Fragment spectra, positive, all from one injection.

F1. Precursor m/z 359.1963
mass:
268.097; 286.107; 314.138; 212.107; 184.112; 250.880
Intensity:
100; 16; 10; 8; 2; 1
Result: Best ion formula, uncertain: C20H27N2O4+. Some main peaks are unassigned, so the spectrum may be mixed. Observed at 3.0 min.

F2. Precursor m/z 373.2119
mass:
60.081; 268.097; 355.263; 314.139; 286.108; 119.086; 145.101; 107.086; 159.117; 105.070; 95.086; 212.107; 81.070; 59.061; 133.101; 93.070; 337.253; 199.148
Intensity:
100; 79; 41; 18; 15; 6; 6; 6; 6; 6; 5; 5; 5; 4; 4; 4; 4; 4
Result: Precursor loses C3H9N to 314.139. Small ions: 159.117 C12H15+, 145.101 C11H13+, 119.086 C9H11+, 107.086 C8H11+, 105.070 C8H9+, 95.086 C7H11+, 60.081 C3H10N+. Observed at 3.0 min.

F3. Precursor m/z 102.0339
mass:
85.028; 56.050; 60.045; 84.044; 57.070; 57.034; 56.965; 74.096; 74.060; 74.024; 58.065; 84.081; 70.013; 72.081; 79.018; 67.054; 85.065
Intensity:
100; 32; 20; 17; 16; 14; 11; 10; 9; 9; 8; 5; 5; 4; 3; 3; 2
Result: Not annotated. Observed at 3.0 min.

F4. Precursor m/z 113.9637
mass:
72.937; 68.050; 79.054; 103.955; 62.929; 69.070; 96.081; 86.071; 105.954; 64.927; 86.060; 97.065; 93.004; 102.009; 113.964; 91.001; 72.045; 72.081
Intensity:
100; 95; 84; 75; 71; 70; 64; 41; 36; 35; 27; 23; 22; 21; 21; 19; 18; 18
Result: Probably not a sample metabolite as such: iron adduct ion, FeC2H4NO+. A better scan would help confirm this. Estimated probability 0.95. Observed at 3.1 min.

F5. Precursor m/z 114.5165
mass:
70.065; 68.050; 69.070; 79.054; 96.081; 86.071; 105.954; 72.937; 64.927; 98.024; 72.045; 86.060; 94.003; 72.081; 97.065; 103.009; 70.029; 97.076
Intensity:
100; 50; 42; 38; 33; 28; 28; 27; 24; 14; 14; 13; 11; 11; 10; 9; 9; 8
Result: Unassigned. Observed at 3.1 min.

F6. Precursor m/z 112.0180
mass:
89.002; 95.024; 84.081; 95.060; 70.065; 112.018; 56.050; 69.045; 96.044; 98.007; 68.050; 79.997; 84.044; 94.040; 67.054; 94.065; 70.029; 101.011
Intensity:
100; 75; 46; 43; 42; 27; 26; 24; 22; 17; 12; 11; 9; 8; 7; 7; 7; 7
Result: No confident match or formula. Observed at 3.2 min.

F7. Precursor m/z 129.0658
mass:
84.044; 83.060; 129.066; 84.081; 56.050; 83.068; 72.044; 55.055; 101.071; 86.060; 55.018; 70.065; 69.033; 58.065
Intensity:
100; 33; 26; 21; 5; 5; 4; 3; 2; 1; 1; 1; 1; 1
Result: [M+H-H2O]+ of C5H10N2O3; probably Glutamine, NC(=O)CCC(N)C(=O)O or a near isomer. Likely class: Carboxylic acids and derivatives. Estimated probability 0.82. Observed at 3.2 min.
Chance of each structure for C5H10N2O3 [M+H-H2O]+: Glutamine, NC(=O)CCC(N)C(=O)O 0.45 | something else 0.55
Peak formulas, by exact mass: m/z 56.050 C3H6N+ | m/z 83.060 C4H7N2+ | m/z 84.044 C4H6NO+ | m/z 129.066 C5H9N2O2+ precursor

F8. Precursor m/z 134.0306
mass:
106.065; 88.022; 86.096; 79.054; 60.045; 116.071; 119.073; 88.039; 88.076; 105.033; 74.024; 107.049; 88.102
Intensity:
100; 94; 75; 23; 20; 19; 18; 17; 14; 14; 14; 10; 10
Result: Small ions: 88.039 C3H6NO2+, 74.024 C2H4NO2+, 60.045 C2H6NO+. Observed at 3.2 min.

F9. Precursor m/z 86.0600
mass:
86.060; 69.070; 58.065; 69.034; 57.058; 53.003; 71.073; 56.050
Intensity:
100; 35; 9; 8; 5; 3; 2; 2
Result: C4H8NO+; most likely C4H7NO as [M+H]+. No structure assigned. Observed at 3.5 min.

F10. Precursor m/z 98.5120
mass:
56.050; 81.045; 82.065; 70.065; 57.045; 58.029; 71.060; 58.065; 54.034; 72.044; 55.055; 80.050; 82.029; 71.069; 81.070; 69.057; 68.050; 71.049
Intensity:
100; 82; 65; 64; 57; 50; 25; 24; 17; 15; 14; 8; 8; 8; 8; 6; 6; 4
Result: Not annotated. Observed at 3.6 min.

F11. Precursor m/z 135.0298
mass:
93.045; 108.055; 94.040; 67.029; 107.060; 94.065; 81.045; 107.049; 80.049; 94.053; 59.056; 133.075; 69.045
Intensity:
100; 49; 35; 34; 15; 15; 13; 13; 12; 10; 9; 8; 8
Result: Small ions: 80.049 C5H6N+, 69.045 C3H5N2+, 67.029 C3H3N2+. Observed at 3.7 min.

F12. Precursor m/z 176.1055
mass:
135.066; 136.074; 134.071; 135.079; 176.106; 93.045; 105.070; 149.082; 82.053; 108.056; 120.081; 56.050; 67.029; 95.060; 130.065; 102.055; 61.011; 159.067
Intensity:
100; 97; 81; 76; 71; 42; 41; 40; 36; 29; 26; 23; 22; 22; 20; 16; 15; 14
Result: Small ions: 149.082 C7H9N4+, 135.066 C6H7N4+, 134.071 C7H8N3+, 130.065 C9H8N+, 120.081 C8H10N+, 108.056 C5H6N3+, 105.070 C8H9+, 56.050 C3H6N+. Observed at 3.8 min.

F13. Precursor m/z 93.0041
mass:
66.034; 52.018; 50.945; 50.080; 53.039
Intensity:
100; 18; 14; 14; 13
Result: No confident match or formula. Observed at 4.0 min.

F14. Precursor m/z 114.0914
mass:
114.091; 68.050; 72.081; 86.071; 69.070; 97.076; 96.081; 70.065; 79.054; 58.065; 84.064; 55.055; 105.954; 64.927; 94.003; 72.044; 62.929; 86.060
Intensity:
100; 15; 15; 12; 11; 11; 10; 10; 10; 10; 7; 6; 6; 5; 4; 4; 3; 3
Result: Ion formula C6H12NO+; adduct and structure open. A better scan would help confirm this. Estimated probability 0.98. Observed at 4.6 min.
Chance of each structure for C6H11NO [M+H]+: Caprolactam, OC1=NCCCCC1 0.16 | 3-iminohexan-2-one, CCCC(=N)C(C)=O 0.05 | 2-hydroxyhexanenitrile, CCCCC(O)C#N 0.04 | something else 0.75
Peak formulas, by exact mass: m/z 55.055 C4H7+ | m/z 58.065 C3H8N+ | m/z 68.050 C4H6N+ | m/z 69.070 C5H9+ | m/z 70.065 C4H8N+ | m/z 72.044 C3H6NO+ | m/z 72.081 C4H10N+ | m/z 79.054 C6H7+ | m/z 86.060 C4H8NO+ | m/z 96.081 C6H10N+ | m/z 114.091 C6H12NO+ precursor

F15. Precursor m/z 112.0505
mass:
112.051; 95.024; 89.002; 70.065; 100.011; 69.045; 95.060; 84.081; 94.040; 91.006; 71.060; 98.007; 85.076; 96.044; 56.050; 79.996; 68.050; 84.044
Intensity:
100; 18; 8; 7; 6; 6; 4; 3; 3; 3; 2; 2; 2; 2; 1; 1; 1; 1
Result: Best ion formula, uncertain: C4H6N3O+. The call may need more than this one scan. Observed at 5.6 min.

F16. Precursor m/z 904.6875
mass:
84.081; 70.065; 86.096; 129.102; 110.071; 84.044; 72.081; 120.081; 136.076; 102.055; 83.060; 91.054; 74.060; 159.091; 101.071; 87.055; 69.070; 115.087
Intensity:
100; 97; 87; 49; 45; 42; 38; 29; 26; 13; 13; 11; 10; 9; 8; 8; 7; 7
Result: Small ions: 159.091 C10H11N2+, 136.076 C8H10NO+, 129.102 C6H13N2O+, 120.081 C8H10N+, 115.087 C5H11N2O+, 110.071 C5H8N3+, 102.055 C4H8NO2+, 101.071 C4H9N2O+, 91.054 C7H7+, 87.055 C3H7N2O+, 86.096 C5H12N+, 84.081 C5H10N+, 84.044 C4H6NO+, 83.060 C4H7N2+, 74.060 C3H8NO+, 72.081 C4H10N+, 70.065 C4H8N+, 69.070 C5H9+. Observed at 6.0 min.

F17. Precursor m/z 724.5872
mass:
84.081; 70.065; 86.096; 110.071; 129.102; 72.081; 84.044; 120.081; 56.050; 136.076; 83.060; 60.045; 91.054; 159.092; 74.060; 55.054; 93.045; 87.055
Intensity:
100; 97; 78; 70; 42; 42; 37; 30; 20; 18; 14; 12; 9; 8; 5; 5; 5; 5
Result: Small ions: 159.092 C10H11N2+, 136.076 C8H10NO+, 129.102 C6H13N2O+, 120.081 C8H10N+, 110.071 C5H8N3+, 91.054 C7H7+, 86.096 C5H12N+, 84.081 C5H10N+, 84.044 C4H6NO+, 83.060 C4H7N2+, 72.081 C4H10N+, 70.065 C4H8N+, 60.045 C2H6NO+, 56.050 C3H6N+. Observed at 6.2 min.

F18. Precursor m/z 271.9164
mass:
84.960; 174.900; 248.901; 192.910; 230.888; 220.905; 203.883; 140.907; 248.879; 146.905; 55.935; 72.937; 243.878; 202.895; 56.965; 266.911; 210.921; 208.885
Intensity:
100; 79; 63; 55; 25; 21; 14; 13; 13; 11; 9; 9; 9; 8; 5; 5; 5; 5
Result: Likely inorganic or metal-containing ion. Estimated probability 0.80. Observed at 6.8 min.

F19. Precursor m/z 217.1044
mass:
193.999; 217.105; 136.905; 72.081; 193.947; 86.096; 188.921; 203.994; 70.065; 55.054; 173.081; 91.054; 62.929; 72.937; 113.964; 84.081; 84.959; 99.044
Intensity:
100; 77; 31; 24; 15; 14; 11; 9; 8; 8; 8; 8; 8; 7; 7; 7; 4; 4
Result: Small ions: 173.081 C8H13O4+, 91.054 C7H7+, 86.096 C5H12N+, 84.081 C5H10N+, 72.081 C4H10N+, 70.065 C4H8N+, 55.054 C4H7+. Observed at 6.8 min.

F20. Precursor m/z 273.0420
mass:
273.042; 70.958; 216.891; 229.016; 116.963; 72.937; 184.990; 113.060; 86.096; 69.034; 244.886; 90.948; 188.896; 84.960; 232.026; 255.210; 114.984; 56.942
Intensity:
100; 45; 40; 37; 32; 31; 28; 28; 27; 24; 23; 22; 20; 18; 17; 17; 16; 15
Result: Probably not a sample metabolite as such: iron adduct ion, FeC10H17O5+. Estimated probability 0.85. Observed at 7.0 min.

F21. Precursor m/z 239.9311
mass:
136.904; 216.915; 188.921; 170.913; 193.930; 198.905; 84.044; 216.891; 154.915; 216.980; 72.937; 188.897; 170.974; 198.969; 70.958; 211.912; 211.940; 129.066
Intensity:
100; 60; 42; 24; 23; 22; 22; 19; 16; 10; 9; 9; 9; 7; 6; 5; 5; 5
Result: Likely inorganic or metal-containing ion. Estimated probability 0.80. Observed at 7.0 min.

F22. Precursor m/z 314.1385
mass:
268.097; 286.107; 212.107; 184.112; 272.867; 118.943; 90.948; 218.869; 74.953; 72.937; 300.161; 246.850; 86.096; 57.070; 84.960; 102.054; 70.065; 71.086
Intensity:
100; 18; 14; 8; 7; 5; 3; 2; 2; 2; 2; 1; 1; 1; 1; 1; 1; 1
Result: Likely Coumarin 314, CCOC(=O)c1cc2cc3c4c(c2oc1=O)CCCN4CCC3 (C18H19NO4, [M+H]+). Likely class: Coumarins and derivatives. Estimated probability 0.89. Observed at 7.1 min.
Chance of each structure for C18H19NO4 [M+H]+: Coumarin 314, CCOC(=O)c1cc2cc3c4c(c2oc1=O)CCCN4CCC3 0.89 | something else 0.11
Peak formulas, by exact mass: m/z 184.112 C13H14N+ | m/z 212.107 C14H14NO+ | m/z 268.097 C16H14NO3+ | m/z 286.107 C16H16NO4+

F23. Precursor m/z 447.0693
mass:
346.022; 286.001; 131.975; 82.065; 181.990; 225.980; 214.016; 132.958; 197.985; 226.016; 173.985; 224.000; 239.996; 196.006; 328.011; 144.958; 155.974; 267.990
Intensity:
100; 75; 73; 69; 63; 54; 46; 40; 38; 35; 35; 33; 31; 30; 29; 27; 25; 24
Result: Small ions: 82.065 C5H8N+. Observed at 7.3 min.

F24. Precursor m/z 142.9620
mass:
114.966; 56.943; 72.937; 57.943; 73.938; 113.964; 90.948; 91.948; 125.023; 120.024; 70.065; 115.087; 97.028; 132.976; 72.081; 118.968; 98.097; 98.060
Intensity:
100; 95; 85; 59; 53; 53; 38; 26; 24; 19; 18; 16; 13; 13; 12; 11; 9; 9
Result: Likely inorganic or metal-containing ion. Estimated probability 0.80. Observed at 7.4 min.

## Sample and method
Source: Mus musculus
Instrument: Q Exactive
Method: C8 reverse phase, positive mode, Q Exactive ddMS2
Study: Mice GIMap Small-Intestine Positive
